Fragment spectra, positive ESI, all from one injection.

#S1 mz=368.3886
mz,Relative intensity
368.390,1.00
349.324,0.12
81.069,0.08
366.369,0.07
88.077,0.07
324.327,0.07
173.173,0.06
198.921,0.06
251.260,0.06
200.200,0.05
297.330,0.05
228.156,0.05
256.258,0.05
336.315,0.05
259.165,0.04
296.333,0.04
Ion formula probably C24H50NO+. tR 8.9 min.

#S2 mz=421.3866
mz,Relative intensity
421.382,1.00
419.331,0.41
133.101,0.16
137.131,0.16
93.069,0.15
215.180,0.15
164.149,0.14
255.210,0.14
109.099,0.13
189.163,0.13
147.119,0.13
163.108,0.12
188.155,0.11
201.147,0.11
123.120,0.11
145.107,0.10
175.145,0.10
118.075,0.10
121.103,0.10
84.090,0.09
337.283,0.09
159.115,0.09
Low-mass fragments fit 145.107 C5H13N4O+, 133.101 C10H13+, 93.069 C7H9+. tR 8.9 min.

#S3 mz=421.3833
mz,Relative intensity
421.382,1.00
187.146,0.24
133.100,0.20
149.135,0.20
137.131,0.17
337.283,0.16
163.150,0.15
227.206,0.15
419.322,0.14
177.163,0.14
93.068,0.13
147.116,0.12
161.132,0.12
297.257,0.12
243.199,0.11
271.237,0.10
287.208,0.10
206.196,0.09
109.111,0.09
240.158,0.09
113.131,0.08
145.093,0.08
Ion formula probably C31H49+. A better scan would help confirm this. tR 8.9 min.

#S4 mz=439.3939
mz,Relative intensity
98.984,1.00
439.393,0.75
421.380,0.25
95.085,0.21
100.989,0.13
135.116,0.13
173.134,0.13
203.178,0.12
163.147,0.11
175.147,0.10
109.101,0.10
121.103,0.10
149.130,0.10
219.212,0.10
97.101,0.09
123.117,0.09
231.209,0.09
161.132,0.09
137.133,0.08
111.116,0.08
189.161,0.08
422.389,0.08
Ion formula C31H51O+; adduct and structure open. A better scan would help confirm this. tR 8.9 min.

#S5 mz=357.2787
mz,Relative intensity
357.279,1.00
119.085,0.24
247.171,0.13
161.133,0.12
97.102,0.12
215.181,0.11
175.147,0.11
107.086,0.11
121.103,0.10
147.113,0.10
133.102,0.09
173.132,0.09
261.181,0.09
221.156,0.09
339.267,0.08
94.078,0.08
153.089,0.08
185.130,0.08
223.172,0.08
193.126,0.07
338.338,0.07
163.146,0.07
Ion formula C24H37O2+; adduct and structure open. tR 8.9 min.

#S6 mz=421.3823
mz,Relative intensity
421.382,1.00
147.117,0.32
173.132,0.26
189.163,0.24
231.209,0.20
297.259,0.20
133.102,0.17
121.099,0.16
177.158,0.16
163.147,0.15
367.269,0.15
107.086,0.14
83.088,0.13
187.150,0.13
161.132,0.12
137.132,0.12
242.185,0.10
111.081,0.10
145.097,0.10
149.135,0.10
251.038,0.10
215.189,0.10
Ion formula probably C31H49+. tR 8.9 min.

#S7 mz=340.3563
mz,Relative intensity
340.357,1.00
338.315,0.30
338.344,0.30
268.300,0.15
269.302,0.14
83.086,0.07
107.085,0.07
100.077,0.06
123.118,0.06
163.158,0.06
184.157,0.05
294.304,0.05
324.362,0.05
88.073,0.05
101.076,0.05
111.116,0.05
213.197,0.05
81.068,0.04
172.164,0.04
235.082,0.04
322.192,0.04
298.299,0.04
Ion formula C22H46NO+; adduct and structure open. A better scan would help confirm this. tR 8.9 min.

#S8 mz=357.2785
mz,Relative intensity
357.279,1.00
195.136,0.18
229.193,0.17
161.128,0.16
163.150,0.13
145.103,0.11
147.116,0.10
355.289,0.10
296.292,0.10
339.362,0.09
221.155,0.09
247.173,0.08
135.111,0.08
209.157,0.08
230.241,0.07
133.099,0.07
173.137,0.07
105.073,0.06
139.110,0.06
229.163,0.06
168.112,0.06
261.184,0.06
Tentatively Hyodeoxycholic acid, CC(CCC(=O)O)C1CCC2C3CC(O)C4CC(O)CCC4(C)C3CCC12C or a related isomer (C24H40O4, [M+H-2H2O]+). tR 8.9 min.

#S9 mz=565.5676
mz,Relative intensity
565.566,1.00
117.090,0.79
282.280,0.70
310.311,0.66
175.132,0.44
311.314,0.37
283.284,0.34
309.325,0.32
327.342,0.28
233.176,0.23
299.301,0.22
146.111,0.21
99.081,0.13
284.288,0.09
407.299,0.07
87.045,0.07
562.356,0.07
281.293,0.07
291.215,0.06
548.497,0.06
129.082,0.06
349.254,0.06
Likely N-[2-(hexadecanoylamino)ethyl]octadecanamide, CCCCCCCCCCCCCCCCCC(=O)NCCNC(=O)CCCCCCCCCCCCCCC or a close isomer (C36H72N2O2, [M+H]+). Class: Fatty Acyls. (p = 0.75). tR 8.9 min.
Fragment ions: 565.566 precursor; 310.311 C20H40NO+; 309.325 C20H41N2+; 282.280 C18H36NO+; 281.293 C18H37N2+; 117.090 C6H13O2+; 99.081 C6H11O+; 87.045 C4H7O2+
Candidates for C36H72N2O2 [M+H]+, with the chance of each: N-[2-(hexadecanoylamino)ethyl]octadecanamide, CCCCCCCCCCCCCCCCCC(=O)NCCNC(=O)CCCCCCCCCCCCCCC, p=75%; something else, p=25%

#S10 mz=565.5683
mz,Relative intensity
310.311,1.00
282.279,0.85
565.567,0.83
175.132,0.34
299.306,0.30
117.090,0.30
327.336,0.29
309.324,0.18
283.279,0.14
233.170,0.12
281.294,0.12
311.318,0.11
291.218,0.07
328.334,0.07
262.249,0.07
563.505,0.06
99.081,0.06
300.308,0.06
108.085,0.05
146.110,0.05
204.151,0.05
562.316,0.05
Likely N-[2-(hexadecanoylamino)ethyl]octadecanamide, CCCCCCCCCCCCCCCCCC(=O)NCCNC(=O)CCCCCCCCCCCCCCC or a close isomer (C36H72N2O2, [M+H]+). Class: Fatty Acyls. (p = 0.77). tR 9.0 min.
Fragment ions: 565.567 precursor; 327.336 C20H43N2O+; 310.311 C20H40NO+; 309.324 C20H41N2+; 299.306 C18H39N2O+; 282.279 C18H36NO+; 281.294 C18H37N2+; 117.090 C6H13O2+; 99.081 C6H11O+
Candidates for C36H72N2O2 [M+H]+, with the chance of each: N-[2-(hexadecanoylamino)ethyl]octadecanamide, CCCCCCCCCCCCCCCCCC(=O)NCCNC(=O)CCCCCCCCCCCCCCC, p=77%; something else, p=23%

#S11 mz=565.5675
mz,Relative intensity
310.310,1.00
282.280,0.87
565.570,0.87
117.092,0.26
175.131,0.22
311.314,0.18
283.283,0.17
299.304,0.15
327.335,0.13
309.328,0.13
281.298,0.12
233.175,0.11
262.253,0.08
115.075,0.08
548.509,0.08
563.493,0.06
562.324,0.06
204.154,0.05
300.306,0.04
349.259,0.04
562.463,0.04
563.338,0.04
Likely N-[2-(hexadecanoylamino)ethyl]octadecanamide, CCCCCCCCCCCCCCCCCC(=O)NCCNC(=O)CCCCCCCCCCCCCCC or a close isomer (C36H72N2O2, [M+H]+). Class: Fatty Acyls. (p = 0.77). tR 9.0 min.
Fragment ions: 565.570 precursor; 327.335 C20H43N2O+; 310.310 C20H40NO+; 299.304 C18H39N2O+; 282.280 C18H36NO+; 262.253 C18H32N+; 117.092 C6H13O2+; 115.075 C6H11O2+
Candidates for C36H72N2O2 [M+H]+, with the chance of each: N-[2-(hexadecanoylamino)ethyl]octadecanamide, CCCCCCCCCCCCCCCCCC(=O)NCCNC(=O)CCCCCCCCCCCCCCC, p=77%; something else, p=23%

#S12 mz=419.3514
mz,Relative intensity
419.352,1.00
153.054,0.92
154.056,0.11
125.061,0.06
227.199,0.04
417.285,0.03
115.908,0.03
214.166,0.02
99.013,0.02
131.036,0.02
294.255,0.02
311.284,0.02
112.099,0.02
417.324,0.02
C27H47O3+; most likely C27H46O3 as [M+H]+. No structure assigned. A better scan would help confirm this. (p = 0.76). tR 9.0 min.
Fragment ions: 419.352 precursor; 227.199 C14H27O2+ loss of C13H20O; 153.054 C8H9O3+

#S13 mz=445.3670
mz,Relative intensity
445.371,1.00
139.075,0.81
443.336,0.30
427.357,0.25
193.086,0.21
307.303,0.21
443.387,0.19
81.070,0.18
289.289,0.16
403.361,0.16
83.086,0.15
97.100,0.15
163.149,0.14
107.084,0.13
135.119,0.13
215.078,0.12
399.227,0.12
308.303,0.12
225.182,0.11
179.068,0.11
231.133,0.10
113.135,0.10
Mass differences fit H2O to 427.357. Low-mass fragments fit 97.100 C7H13+, 83.086 C6H11+, 81.070 C6H9+. tR 9.0 min.

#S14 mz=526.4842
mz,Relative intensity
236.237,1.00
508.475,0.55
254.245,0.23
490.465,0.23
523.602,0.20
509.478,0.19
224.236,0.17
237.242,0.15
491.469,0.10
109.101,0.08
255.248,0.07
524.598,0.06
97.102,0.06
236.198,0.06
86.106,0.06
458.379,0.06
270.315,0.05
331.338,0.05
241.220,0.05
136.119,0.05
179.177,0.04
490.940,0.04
Ion formula C32H64NO4+; adduct and structure open. A better scan would help confirm this. (p = 0.97). tR 9.0 min.
Fragment ions: 508.475 C32H62NO3+ loss of H2O; 270.315 C18H40N+; 236.237 C16H30N+; 224.236 C15H30N+; 109.101 C8H13+

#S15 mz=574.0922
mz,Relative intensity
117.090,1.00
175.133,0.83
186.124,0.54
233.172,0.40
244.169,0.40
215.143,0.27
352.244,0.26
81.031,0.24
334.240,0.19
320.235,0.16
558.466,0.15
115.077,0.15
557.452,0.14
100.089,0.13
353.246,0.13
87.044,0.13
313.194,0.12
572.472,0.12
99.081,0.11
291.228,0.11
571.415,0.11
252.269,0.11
Low-mass fragments fit 99.081 C6H11O+, 87.044 C4H7O2+. tR 9.0 min.

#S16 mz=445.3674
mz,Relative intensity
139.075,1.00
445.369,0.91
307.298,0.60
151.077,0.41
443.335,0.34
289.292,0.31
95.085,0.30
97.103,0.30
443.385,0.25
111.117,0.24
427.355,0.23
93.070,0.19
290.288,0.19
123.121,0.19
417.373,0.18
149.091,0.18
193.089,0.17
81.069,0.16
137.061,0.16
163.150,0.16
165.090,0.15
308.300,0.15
Ion formula probably C29H49O3+. tR 9.0 min.

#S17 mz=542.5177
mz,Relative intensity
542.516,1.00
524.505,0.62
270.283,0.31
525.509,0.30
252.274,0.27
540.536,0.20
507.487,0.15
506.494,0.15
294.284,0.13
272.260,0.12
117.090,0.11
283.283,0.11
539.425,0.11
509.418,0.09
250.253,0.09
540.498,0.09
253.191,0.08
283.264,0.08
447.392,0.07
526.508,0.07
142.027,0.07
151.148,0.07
Ion formula probably C33H68NO4+. A better scan would help confirm this. tR 9.0 min.

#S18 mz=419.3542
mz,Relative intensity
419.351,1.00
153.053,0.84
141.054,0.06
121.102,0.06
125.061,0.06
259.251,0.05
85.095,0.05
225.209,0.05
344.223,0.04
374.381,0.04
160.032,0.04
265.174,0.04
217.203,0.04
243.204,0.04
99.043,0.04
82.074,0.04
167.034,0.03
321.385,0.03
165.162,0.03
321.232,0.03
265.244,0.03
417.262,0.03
Ion formula probably C27H47O3+. A better scan would help confirm this. tR 9.0 min.

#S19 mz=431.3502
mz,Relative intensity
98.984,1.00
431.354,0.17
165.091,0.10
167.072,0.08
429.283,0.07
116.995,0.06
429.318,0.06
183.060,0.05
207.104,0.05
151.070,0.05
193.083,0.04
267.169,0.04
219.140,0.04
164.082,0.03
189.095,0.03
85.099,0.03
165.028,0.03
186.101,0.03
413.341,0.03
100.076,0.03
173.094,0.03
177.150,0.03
Ion formula probably C28H47O3+. A better scan would help confirm this. Some main peaks are unassigned, so the spectrum may be mixed. tR 9.0 min.

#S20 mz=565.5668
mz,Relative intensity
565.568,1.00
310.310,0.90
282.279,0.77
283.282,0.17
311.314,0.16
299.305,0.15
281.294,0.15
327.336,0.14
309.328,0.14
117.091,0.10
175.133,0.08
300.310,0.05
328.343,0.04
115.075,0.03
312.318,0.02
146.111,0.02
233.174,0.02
Likely N-[2-(hexadecanoylamino)ethyl]octadecanamide, CCCCCCCCCCCCCCCCCC(=O)NCCNC(=O)CCCCCCCCCCCCCCC or a close isomer (C36H72N2O2, [M+H]+). Class: Fatty Acyls. (p = 0.73). tR 9.0 min.
Fragment ions: 565.568 precursor; 327.336 C20H43N2O+; 310.310 C20H40NO+; 309.328 C20H41N2+; 299.305 C18H39N2O+; 282.279 C18H36NO+; 281.294 C18H37N2+; 117.091 C6H13O2+
Candidates for C36H72N2O2 [M+H]+, with the chance of each: N-[2-(hexadecanoylamino)ethyl]octadecanamide, CCCCCCCCCCCCCCCCCC(=O)NCCNC(=O)CCCCCCCCCCCCCCC, p=73%; something else, p=27%

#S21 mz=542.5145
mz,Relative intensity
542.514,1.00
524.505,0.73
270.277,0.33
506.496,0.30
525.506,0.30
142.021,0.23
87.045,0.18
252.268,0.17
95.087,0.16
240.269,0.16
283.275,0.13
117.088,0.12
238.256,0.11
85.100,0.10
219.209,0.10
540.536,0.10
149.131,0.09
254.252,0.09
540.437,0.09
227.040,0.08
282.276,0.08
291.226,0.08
Ion formula probably C33H68NO4+. A better scan would help confirm this. tR 9.0 min.

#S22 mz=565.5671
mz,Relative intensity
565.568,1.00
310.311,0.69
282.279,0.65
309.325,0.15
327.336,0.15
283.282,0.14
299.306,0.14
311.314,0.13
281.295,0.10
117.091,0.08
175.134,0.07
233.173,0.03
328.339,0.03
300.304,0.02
Likely N-[2-(hexadecanoylamino)ethyl]octadecanamide, CCCCCCCCCCCCCCCCCC(=O)NCCNC(=O)CCCCCCCCCCCCCCC or a close isomer (C36H72N2O2, [M+H]+). Class: Fatty Acyls. (p = 0.73). tR 9.1 min.
Fragment ions: 565.568 precursor; 327.336 C20H43N2O+; 310.311 C20H40NO+; 309.325 C20H41N2+; 299.306 C18H39N2O+; 282.279 C18H36NO+; 281.295 C18H37N2+; 117.091 C6H13O2+
Candidates for C36H72N2O2 [M+H]+, with the chance of each: N-[2-(hexadecanoylamino)ethyl]octadecanamide, CCCCCCCCCCCCCCCCCC(=O)NCCNC(=O)CCCCCCCCCCCCCCC, p=73%; something else, p=27%

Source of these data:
Source: Homo sapiens
Instrument: maXis
Study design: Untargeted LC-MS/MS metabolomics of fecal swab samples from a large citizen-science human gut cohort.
Clinical group: unhealthy (not otherwise specified)
Material: feces
Extract: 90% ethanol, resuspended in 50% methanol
Project: AmericanGut3K dataset
Tags: Fecal
Repository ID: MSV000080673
